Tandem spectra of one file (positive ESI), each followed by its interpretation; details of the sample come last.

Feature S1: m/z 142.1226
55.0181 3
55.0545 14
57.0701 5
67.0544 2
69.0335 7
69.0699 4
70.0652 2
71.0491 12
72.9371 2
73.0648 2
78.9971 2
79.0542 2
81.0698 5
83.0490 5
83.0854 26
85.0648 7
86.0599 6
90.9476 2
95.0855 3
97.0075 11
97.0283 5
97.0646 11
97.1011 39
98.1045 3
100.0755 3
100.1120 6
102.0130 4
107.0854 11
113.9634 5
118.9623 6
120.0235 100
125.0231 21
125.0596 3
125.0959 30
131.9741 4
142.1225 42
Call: Composition C8H16NO+; not identified further. May be an in-source fragment. RT 2.6 min.
Peaks: 142.1225 precursor; 125.0959 C8H13O+ loss of NH3; 107.0854 C8H11+ loss of H2O + NH3; 100.1120 C6H14N+ loss of C2H2O; 97.1011 C7H13+ loss of CH3NO; 97.0646 C6H9O+ loss of C2H7N; 86.0599 C4H8NO+ loss of C4H8; 85.0648 C5H9O+ loss of C3H7N; 83.0854 C6H11+ loss of C2H5NO; 83.0490 C5H7O+ loss of C3H9N; 81.0698 C6H9+ loss of C2H7NO; 71.0491 C4H7O+ loss of C4H9N; 69.0699 C5H9+ loss of C3H7NO; 69.0335 C4H5O+ loss of C4H11N; 57.0701 C4H9+ loss of C4H7NO; 55.0545 C4H7+ loss of C4H9NO

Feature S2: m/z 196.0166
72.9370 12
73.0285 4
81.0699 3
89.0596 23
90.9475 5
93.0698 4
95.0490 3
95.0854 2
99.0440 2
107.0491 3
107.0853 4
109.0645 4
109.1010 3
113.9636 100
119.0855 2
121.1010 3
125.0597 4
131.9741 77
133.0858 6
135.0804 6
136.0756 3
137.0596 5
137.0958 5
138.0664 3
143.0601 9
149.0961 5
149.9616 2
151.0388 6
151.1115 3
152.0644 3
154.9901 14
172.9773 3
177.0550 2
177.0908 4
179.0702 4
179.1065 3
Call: Likely iron adduct ion: FeC6H10N3O+. RT 2.7 min.

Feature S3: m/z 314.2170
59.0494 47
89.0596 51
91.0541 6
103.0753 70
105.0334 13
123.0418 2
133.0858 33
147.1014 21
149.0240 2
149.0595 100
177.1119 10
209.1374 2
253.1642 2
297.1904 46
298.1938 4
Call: Likely hexaethylene glycol monomethyl ether, COCCOCCOCCOCCOCCOCCO (C13H28O7, [M+NH4]+). RT 2.7 min.
Peaks: 297.1904 C13H29O7+ loss of NH3; 149.0595 C9H9O2+; 147.1014 C7H15O3+ (piece *CCOCCOCCOC); 133.0858 C6H13O3+; 105.0334 C7H5O+; 103.0753 C5H11O2+ (piece *CCOCCOC); 91.0541 C7H7+; 89.0596 C4H9O2+; 59.0494 C3H7O+
Possible structures for C13H28O7 [M+NH4]+ (probability): hexaethylene glycol monomethyl ether, COCCOCCOCCOCCOCCOCCO: 0.73; none of these: 0.27

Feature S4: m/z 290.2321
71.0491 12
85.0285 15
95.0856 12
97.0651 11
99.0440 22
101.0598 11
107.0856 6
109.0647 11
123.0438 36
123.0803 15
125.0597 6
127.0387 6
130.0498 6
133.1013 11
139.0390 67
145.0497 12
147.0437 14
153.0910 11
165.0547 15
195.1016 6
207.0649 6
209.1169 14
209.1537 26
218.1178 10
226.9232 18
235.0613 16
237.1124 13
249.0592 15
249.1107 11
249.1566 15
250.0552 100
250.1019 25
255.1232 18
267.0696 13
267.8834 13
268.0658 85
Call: Ion formula probably C15H32NO4+. RT 2.7 min.

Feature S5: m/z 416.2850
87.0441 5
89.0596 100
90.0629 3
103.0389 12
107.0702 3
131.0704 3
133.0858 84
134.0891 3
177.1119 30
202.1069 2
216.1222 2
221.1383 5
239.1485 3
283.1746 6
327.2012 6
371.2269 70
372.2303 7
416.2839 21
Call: C18H42NO9+; most likely C18H38O9 as [M+NH4]+. No structure assigned. Class: Organooxygen compounds. RT 2.7 min.
Peaks: 416.2839 precursor; 371.2269 C16H35O9+ loss of C2H7N; 327.2012 C14H31O8+ loss of C4H11NO; 283.1746 C12H27O7+; 221.1383 C10H21O5+; 177.1119 C8H17O4+; 133.0858 C6H13O3+; 103.0389 C4H7O3+; 89.0596 C4H9O2+; 87.0441 C4H7O2+
Possible structures for C18H38O9 [M+NH4]+ (probability): 3,6,9,12,15,18,21,24-octaoxahexacosan-1-ol, CCOCCOCCOCCOCCOCCOCCOCCOCCO: 0.41; none of these: 0.59

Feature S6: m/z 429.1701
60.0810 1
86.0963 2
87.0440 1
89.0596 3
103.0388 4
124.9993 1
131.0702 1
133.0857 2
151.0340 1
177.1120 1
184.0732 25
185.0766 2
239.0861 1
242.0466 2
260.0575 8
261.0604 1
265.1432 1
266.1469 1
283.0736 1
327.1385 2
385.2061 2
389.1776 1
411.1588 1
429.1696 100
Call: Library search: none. No formula scored well. Low-mass fragments fit 133.0857 C6H13O3+, 103.0388 C4H7O3+, 89.0596 C4H9O2+, 87.0440 C4H7O2+, 86.0963 C5H12N+. RT 2.7 min.

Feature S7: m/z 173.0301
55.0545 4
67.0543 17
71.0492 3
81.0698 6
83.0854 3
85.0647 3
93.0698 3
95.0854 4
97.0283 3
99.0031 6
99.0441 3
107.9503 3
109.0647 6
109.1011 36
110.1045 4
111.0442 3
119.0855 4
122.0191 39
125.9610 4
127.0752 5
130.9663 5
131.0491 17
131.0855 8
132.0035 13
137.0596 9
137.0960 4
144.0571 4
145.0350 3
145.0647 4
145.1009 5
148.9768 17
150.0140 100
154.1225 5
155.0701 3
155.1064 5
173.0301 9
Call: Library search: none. No formula scored well. RT 2.8 min.

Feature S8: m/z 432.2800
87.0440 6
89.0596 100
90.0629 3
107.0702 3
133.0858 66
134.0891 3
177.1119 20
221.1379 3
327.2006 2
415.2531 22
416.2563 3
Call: Likely Nonaethylene glycol, OCCOCCOCCOCCOCCOCCOCCOCCOCCO (C18H38O10, [M+NH4]+). RT 2.8 min.
Peaks: 415.2531 C18H39O10+ loss of NH3; 177.1119 C8H17O4+ (piece *CCOCCOCCOCCO); 133.0858 C6H13O3+ (piece *CCOCCOCCO); 89.0596 C4H9O2+ (piece *CCOCCO); 87.0440 C4H7O2+
Possible structures for C18H38O10 [M+NH4]+ (probability): Nonaethylene glycol, OCCOCCOCCOCCOCCOCCOCCOCCOCCO: 0.88; none of these: 0.12

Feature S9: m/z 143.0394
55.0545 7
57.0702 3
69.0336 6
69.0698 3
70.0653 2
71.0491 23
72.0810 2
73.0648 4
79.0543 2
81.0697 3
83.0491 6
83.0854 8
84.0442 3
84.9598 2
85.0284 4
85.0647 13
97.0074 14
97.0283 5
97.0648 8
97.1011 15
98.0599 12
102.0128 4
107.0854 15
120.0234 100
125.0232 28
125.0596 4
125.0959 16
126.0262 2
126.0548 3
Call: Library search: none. No formula scored well. Low-mass fragments fit 98.0599 C5H8NO+, 97.0648 C6H9O+, 83.0491 C5H7O+, 71.0491 C4H7O+, 69.0336 C4H5O+. RT 2.8 min.

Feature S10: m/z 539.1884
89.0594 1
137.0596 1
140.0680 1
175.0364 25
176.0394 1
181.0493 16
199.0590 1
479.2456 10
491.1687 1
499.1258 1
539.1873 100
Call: C27H32NaO10+; most likely C27H32O10 as [M+Na]+. No structure assigned. RT 2.8 min.
Peaks: 539.1873 precursor; 181.0493 C9H9O4+; 175.0364 C8H8NaO3+; 89.0594 C4H9O2+
Possible structures for C27H32O10 [M+Na]+ (probability): COc1cc(C(O)C(CO)Oc2ccc(C(O)C(CO)c3ccc(O)c(OC)c3)cc2OC)ccc1O: 0.24; none of these: 0.76

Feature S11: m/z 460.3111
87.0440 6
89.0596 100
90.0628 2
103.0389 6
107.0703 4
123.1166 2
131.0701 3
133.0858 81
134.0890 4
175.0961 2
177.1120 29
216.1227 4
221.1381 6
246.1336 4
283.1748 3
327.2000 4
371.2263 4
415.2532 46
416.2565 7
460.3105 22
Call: [M+NH4]+ of C20H42O10; best candidate, uncertain: PEG-10EO, CCOCCOCCOCCOCCOCCOCCOCCOCCOCCO. RT 2.8 min.
Peaks: 460.3105 precursor; 415.2532 C18H39O10+ loss of C2H7N; 327.2000 C14H31O8+; 221.1381 C10H21O5+; 177.1120 C8H17O4+; 133.0858 C6H13O3+; 103.0389 C4H7O3+; 89.0596 C4H9O2+; 87.0440 C4H7O2+
Possible structures for C20H42O10 [M+NH4]+ (probability): PEG-10EO, CCOCCOCCOCCOCCOCCOCCOCCOCCOCCO: 0.55; none of these: 0.45

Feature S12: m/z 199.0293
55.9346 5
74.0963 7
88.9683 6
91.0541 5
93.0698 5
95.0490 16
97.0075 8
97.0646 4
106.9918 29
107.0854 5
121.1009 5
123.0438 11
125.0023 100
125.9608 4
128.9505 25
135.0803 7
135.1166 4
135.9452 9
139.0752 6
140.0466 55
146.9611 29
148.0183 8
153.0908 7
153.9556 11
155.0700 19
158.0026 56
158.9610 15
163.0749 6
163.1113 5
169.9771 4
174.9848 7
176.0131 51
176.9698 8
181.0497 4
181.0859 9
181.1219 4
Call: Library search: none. No formula scored well. Low-mass fragments fit 123.0438 C7H7O2+. RT 2.8 min.

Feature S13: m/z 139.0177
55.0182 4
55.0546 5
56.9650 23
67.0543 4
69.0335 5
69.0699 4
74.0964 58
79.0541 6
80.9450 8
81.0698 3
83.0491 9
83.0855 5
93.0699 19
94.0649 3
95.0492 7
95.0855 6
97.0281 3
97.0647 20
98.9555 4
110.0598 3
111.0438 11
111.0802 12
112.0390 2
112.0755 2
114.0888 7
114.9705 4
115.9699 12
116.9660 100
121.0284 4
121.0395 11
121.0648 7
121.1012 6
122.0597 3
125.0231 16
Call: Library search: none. No formula scored well. Low-mass fragments fit 55.0546 C4H7+. RT 2.8 min.

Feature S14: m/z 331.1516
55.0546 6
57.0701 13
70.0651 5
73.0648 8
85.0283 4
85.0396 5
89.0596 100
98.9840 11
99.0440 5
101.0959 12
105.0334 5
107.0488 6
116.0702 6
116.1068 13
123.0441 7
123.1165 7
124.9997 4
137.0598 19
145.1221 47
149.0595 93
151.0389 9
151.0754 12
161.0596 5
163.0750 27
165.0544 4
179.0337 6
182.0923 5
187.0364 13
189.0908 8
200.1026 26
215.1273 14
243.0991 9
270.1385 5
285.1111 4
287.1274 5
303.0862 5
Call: C12H28O8P+; most likely C12H27O8P as [M+H]+. No structure assigned. RT 2.8 min.
Peaks: 243.0991 C8H20O6P+ loss of C4H8O2; 215.1273 C11H19O4+; 187.0364 C4H12O6P+; 163.0750 C10H11O2+; 161.0596 C10H9O2+; 151.0754 C9H11O2+; 151.0389 C8H7O3+; 149.0595 C9H9O2+; 145.1221 C8H17O2+; 137.0598 C8H9O2+; 124.9997 C2H6O4P+; 123.1165 C9H15+; 123.0441 C7H7O2+; 107.0488 C7H7O+; 105.0334 C7H5O+; 101.0959 C6H13O+; 99.0440 C5H7O2+; 98.9840 H4O4P+; 89.0596 C4H9O2+; 85.0283 C4H5O2+; 73.0648 C4H9O+; 57.0701 C4H9+; 55.0546 C4H7+
Possible structures for C12H27O8P [M+H]+ (probability): CCCCOCCOCCOP(=O)(O)OCCOCCO (in silico): 0.21; none of these: 0.79

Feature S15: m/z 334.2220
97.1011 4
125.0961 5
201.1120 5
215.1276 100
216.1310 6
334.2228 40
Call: C16H32NO6+; most likely C16H28O6 as [M+NH4]+. No structure assigned. This ion alone may not settle the call. RT 2.8 min.
Peaks: 334.2228 precursor; 215.1276 C11H19O4+; 201.1120 C10H17O4+; 125.0961 C8H13O+

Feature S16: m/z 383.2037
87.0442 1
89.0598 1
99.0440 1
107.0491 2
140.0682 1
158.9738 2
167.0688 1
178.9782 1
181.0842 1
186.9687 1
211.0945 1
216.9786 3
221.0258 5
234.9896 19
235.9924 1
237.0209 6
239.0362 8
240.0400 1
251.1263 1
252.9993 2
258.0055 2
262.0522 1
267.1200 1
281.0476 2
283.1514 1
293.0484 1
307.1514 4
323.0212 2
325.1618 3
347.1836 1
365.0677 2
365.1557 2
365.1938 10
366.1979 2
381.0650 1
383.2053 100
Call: C18H32NaO7+; most likely C18H32O7 as [M+Na]+. No structure assigned. RT 2.8 min.

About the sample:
Source given for the study: built environment
Mass spectrometer: Q Exactive
Sample metadata: material: plastic surface swab; surface location: buildingMap; setting: office building; extract: 50% ethanol; method: C18 positive ESI Q Exactive Plus
Study: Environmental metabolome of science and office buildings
